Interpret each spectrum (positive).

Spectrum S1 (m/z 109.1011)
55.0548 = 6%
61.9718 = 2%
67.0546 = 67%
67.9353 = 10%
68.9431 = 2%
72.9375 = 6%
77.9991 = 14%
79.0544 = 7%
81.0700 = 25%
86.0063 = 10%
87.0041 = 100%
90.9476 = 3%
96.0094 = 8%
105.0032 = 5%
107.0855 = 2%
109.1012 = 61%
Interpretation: Composition C8H13+; not identified further. A better scan would help confirm this. Eluted at 188 s.

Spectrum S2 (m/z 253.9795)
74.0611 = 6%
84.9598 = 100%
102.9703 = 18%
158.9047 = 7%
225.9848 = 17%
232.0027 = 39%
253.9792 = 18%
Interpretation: Reads as inorganic or metal-containing ion. (p = 0.80). Eluted at 195 s.

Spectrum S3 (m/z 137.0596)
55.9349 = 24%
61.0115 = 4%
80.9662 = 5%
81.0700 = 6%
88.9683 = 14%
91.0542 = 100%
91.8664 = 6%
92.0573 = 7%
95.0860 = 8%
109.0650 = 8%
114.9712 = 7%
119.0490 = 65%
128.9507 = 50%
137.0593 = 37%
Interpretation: Ion formula probably C8H9O2+. The call may need more than this one scan. (p = 0.80). Eluted at 199 s.
Peak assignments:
m/z 137.0593 C8H9O2+ precursor
m/z 119.0490 C8H7O+ loss of H2O
m/z 109.0650 C7H9O+ loss of CO
m/z 91.0542 C7H7+ loss of CH2O2
m/z 81.0700 C6H9+ loss of C2O2
Ranked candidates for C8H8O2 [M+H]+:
Phenylacetic acid, O=C(O)Cc1ccccc1 0.50
2'-Hydroxyacetophenone, CC(=O)c1ccccc1O 0.03
3,4-Dihydroxystyrene, C=Cc1ccc(O)c(O)c1 0.03
other 0.44

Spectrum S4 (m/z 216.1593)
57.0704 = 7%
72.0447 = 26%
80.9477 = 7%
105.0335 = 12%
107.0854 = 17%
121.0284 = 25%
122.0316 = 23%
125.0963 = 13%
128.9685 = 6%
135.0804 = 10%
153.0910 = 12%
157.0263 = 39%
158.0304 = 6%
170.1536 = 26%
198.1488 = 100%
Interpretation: C11H22NO3+; most likely C11H21NO3 as [M+H]+. No structure assigned. (p = 0.72). Eluted at 201 s.
Peak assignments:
m/z 198.1488 C11H20NO2+ loss of H2O
m/z 170.1536 C10H20NO+ loss of CH2O2
m/z 153.0910 C9H13O2+ loss of C2H9NO
m/z 135.0804 C9H11O+ loss of C2H11NO2
m/z 125.0963 C8H13O+ loss of C3H9NO2
m/z 107.0854 C8H11+
m/z 105.0335 C7H5O+
m/z 72.0447 C3H6NO+
m/z 57.0704 C4H9+
Ranked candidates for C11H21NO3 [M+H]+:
CN(C)C(=O)CCCCCCCC(=O)O (in silico) 0.19
other 0.81

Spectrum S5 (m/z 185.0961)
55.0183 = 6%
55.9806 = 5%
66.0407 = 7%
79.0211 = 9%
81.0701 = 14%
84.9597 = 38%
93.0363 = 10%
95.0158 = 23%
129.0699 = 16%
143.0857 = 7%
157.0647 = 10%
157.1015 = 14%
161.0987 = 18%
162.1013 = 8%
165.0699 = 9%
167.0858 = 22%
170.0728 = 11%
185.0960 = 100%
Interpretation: Ion formula probably C13H13O+. Possibly formed in the source. Eluted at 205 s.

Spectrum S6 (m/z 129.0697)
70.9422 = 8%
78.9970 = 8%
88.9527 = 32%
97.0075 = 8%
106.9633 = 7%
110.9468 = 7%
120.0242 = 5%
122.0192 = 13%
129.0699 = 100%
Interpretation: Ion formula probably C10H9+. Eluted at 206 s.

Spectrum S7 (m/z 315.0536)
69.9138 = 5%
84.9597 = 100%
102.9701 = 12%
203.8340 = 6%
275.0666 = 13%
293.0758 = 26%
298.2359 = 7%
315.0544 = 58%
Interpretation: Reads as inorganic or metal-containing ion. (p = 0.65). Eluted at 207 s.

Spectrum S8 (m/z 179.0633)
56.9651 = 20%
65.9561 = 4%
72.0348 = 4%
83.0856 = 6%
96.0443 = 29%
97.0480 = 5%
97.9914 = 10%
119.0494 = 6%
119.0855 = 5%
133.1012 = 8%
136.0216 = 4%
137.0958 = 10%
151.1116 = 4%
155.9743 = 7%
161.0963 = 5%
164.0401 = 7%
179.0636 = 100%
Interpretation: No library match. No formula scored well. Small ions: 119.0855 C9H11+. Eluted at 213 s.

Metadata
Sample origin: Marinobacter
Acquired on: Q Exactive
Preparation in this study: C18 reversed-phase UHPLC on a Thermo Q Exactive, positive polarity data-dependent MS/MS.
Title: Bacterial inhibitory zone exp 20190118
Accession: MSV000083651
